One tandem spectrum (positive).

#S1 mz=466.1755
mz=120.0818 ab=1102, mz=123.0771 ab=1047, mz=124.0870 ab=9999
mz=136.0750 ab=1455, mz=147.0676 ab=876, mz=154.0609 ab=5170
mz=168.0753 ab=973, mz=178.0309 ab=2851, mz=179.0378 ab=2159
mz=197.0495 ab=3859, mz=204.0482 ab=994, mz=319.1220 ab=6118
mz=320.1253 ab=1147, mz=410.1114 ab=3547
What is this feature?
Losses from the precursor: C4H8 to 410.1114. Fragments with one fitting formula: 120.0818 C8H10N+. RT = 208 s

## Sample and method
Organisms in the study include: Homo sapiens, Rattus norvegicus
Mass spectrometer: maXis
Preparation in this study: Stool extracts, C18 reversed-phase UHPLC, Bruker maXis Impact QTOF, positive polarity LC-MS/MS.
Run details: method: C18 RP-UHPLC, positive mode, Bruker maXis Impact; material: stool
Study: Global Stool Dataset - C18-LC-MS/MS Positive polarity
